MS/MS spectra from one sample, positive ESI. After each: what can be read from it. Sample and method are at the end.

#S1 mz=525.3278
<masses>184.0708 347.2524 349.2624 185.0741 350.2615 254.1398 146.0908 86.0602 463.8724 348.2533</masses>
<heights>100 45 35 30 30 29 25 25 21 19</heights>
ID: Low-mass fragments fit 86.0602 C4H8NO+. tR 575 s.

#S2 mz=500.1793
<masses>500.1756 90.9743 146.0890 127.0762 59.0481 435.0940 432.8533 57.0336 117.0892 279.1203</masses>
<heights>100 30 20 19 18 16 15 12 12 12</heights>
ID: Low-mass fragments fit 127.0762 C7H11O2+, 59.0481 C3H7O+, 57.0336 C3H5O+. tR 573 s.

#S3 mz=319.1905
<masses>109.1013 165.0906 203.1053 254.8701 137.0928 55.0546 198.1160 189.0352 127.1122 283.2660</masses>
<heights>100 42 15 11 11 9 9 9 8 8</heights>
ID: Ion C19H27O4+, likely [M+H]+ of C19H26O4; structure open. Estimated probability 0.71. tR 569 s.
Peak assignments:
  m/z 203.1053 C13H15O2+
  m/z 165.0906 C10H13O2+
  m/z 127.1122 C8H15O+
  m/z 109.1013 C8H13+
  m/z 55.0546 C4H7+
Possible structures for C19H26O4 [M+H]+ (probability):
  13% CC(C)=CCCC(C)=CCC(C=O)=CCCC1=CC(=O)OC1O
  4% COC(=O)CC1(C(=O)OC2(C(C)C)C=CCC2)CC2C=CC1C2
  83% something else

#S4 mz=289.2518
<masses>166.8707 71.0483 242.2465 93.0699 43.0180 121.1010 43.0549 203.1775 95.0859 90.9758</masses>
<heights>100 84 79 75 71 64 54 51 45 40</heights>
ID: Best ion formula, uncertain: C20H33O+. Much of the strong signal is not assigned to this ion. tR 576 s.

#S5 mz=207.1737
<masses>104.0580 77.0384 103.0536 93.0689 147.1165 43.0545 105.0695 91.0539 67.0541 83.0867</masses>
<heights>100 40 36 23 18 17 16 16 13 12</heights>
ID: Ion C14H23O+, likely [M+H]+ of C14H22O; structure open. Estimated probability 0.85. tR 571 s.
Peak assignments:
  m/z 147.1165 C11H15+ (loss of C3H8O)
  m/z 105.0695 C8H9+
  m/z 103.0536 C8H7+
  m/z 93.0689 C7H9+
  m/z 91.0539 C7H7+
  m/z 77.0384 C6H5+
  m/z 67.0541 C5H7+
  m/z 43.0545 C3H7+
Possible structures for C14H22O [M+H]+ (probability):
  9% 2,4-di-tert-Butylphenol, CC(C)(C)c1ccc(O)c(C(C)(C)C)c1
  8% 2,6-Di-tert-butylphenol, CC(C)(C)c1cccc(C(C)(C)C)c1O
  3% 2,5-Di-tert-butylphenol, CC(C)(C)c1ccc(C(C)(C)C)c(O)c1
  80% something else

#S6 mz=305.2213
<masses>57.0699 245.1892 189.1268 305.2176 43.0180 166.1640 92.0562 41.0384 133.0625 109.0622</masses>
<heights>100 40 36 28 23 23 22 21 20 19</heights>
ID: Tentative formulas, best first: C18H29N2O2+ (42% of fragment height). Low-mass fragments fit 57.0699 C4H9+, 43.0180 C2H3O+, 41.0384 C3H5+. tR 570 s.

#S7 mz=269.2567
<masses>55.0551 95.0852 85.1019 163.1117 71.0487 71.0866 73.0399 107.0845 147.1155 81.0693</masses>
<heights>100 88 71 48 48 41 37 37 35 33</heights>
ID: Low-mass fragments fit 95.0852 C7H11+, 81.0693 C6H9+, 55.0551 C4H7+. tR 574 s.

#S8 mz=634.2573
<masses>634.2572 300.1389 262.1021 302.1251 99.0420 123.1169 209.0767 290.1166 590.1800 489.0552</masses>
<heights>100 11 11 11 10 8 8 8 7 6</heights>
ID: Low-mass fragments fit 123.1169 C9H15+. tR 570 s.

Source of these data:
Species: Homo sapiens
Acquired on: 6545 Q-TOF LC/MS
Sample metadata: dose: 5 uL injection; method: reversed-phase LC
Study: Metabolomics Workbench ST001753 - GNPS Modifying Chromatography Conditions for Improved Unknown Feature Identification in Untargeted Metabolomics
Keywords: GNPS
